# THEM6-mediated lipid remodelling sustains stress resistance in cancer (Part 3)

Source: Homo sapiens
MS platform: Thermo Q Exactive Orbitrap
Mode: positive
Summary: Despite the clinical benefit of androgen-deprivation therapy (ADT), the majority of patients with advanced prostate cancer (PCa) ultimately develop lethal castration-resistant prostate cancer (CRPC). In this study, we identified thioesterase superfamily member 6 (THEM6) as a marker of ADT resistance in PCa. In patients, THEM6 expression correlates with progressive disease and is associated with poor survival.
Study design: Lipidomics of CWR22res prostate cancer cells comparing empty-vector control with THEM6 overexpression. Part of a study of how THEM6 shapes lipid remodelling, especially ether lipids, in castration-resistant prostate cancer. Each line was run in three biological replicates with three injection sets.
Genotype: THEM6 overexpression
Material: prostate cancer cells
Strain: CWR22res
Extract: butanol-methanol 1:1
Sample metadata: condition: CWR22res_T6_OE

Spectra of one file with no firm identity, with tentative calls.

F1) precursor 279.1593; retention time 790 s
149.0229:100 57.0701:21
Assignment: Fragment formulas: 149.0229 C8H5O3+, 57.0701 C4H9+. [M+H]+ of C16H22O4; a weak lead is Dibutyl phthalate, CCCCOC(=O)c1ccccc1C(=O)OCCCC or something close to it. (p = 0.55).
Structure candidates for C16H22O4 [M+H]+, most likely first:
- 0.55 Dibutyl phthalate, CCCCOC(=O)c1ccccc1C(=O)OCCCC
- 0.11 Diisobutyl phthalate, CC(C)COC(=O)c1ccccc1C(=O)OCC(C)C
- 0.34 not listed

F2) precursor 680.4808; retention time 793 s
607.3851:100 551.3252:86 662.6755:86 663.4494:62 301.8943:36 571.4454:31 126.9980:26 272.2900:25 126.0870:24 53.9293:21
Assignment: Peaks explained: 663.4494 C42H64O4P+, 551.3252 C34H48O4P+. Tentative composition C42H67NO4P+.

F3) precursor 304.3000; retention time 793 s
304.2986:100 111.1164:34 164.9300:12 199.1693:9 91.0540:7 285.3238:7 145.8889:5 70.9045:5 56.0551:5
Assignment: Tentative composition C21H38N+. A better scan would help confirm this.

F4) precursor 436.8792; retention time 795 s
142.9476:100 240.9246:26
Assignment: Reads as inorganic or metal-containing ion. (p = 0.65)

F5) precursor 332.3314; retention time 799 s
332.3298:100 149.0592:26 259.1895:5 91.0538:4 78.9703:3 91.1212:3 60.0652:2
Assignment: Tentative composition C23H42N+.

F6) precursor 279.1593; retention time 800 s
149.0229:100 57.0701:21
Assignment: Main product ions: 149.0229 C8H5O3+, 57.0701 C4H9+. [M+H]+ of C16H22O4; a weak lead is Dibutyl phthalate, CCCCOC(=O)c1ccccc1C(=O)OCCCC or something close to it. Class: Benzene and substituted derivatives. (p = 0.55).
Structure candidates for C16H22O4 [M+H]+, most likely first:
- 0.55 Dibutyl phthalate, CCCCOC(=O)c1ccccc1C(=O)OCCCC
- 0.11 Diisobutyl phthalate, CC(C)COC(=O)c1ccccc1C(=O)OCC(C)C
- 0.34 not listed

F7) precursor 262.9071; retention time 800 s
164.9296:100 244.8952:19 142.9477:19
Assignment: Reads as inorganic or metal-containing ion. (p = 0.80)

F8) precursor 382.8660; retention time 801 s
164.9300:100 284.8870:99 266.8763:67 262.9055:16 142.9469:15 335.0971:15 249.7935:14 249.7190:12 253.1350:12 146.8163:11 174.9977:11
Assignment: Reads as inorganic or metal-containing ion. (p = 0.80)

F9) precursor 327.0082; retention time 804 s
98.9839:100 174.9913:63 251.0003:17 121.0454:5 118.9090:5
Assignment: Tentative composition C9H19Cl3O4P+. (p = 0.80).
Structure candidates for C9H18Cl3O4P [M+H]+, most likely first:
- 0.39 Tris(2-chloropropyl) phosphate, CC(Cl)COP(=O)(OCC(C)Cl)OCC(C)Cl
- 0.17 Tris(1-chloro-2-propyl)phosphate, CC(CCl)OP(=O)(OC(C)CCl)OC(C)CCl
- 0.06 bis(1-chloropropan-2-yl) 2-chloropropyl phosphate, CC(Cl)COP(=O)(OC(C)CCl)OC(C)CCl
- 0.04 1-chloropropan-2-yl bis(2-chloropropyl) phosphate, CC(Cl)COP(=O)(OCC(C)Cl)OC(C)CCl
- 0.04 Tris(3-chloropropyl) phosphate, O=P(OCCCCl)(OCCCCl)OCCCCl
- 0.30 not listed

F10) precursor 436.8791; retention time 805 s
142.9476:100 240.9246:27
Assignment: Reads as inorganic or metal-containing ion. (p = 0.65)

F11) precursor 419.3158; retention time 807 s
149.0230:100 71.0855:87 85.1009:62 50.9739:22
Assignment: Assigned ions: 149.0230 C8H5O3+, 85.1009 C6H13+, 71.0855 C5H11+. Tentatively Maxacalcitol, C=C1C(=CC=C2CCCC3(C)C2CCC3C(C)OCCC(C)(C)O)CC(O)CC1O (C26H42O4, [M+H]+). Class: Benzene and substituted derivatives. (p = 0.61).
Structure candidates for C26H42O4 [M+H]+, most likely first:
- 0.61 Maxacalcitol, C=C1C(=CC=C2CCCC3(C)C2CCC3C(C)OCCC(C)(C)O)CC(O)CC1O
- 0.10 Diisononyl phthalate, CC(C)CCCCCCOC(=O)c1ccccc1C(=O)OCCCCCCC(C)C
- 0.29 not listed

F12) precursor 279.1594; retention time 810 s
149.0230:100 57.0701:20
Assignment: Fragment formulas: 149.0230 C8H5O3+, 57.0701 C4H9+. [M+H]+ of C16H22O4; a weak lead is Dibutyl phthalate, CCCCOC(=O)c1ccccc1C(=O)OCCCC or something close to it. Class: Benzene and substituted derivatives. (p = 0.55).
Structure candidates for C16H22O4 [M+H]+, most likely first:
- 0.55 Dibutyl phthalate, CCCCOC(=O)c1ccccc1C(=O)OCCCC
- 0.11 Diisobutyl phthalate, CC(C)COC(=O)c1ccccc1C(=O)OCC(C)C
- 0.34 not listed

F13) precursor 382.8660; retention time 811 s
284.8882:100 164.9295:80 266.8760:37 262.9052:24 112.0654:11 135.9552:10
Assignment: Reads as inorganic or metal-containing ion. (p = 0.80)

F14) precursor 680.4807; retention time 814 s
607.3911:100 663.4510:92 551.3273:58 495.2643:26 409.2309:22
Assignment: Mass differences fit NH3 to 663.4510. Main product ions: 663.4510 C42H64O4P+, 607.3911 C38H56O4P+. Tentative composition C42H67NO4P+. (p = 0.65).
Structure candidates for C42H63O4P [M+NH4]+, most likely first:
- 0.30 Tris(2,4-di-tert-butylphenyl)phosphate, CC(C)(C)c1ccc(OP(=O)(Oc2ccc(C(C)(C)C)cc2C(C)(C)C)Oc2ccc(C(C)(C)C)cc2C(C)(C)C)c(C(C)(C)C)c1
- 0.70 not listed

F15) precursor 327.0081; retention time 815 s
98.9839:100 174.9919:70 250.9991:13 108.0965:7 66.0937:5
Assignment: Tentative composition C9H19Cl3O4P+. (p = 0.80).
Structure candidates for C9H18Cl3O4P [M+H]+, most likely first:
- 0.39 Tris(2-chloropropyl) phosphate, CC(Cl)COP(=O)(OCC(C)Cl)OCC(C)Cl
- 0.17 Tris(1-chloro-2-propyl)phosphate, CC(CCl)OP(=O)(OC(C)CCl)OC(C)CCl
- 0.06 bis(1-chloropropan-2-yl) 2-chloropropyl phosphate, CC(Cl)COP(=O)(OC(C)CCl)OC(C)CCl
- 0.04 1-chloropropan-2-yl bis(2-chloropropyl) phosphate, CC(Cl)COP(=O)(OCC(C)Cl)OC(C)CCl
- 0.04 Tris(3-chloropropyl) phosphate, O=P(OCCCCl)(OCCCCl)OCCCCl
- 0.30 not listed

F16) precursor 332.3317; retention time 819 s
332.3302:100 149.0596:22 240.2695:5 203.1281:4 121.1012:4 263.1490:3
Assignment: Composition C23H42N+; not identified further. A better scan would help confirm this.
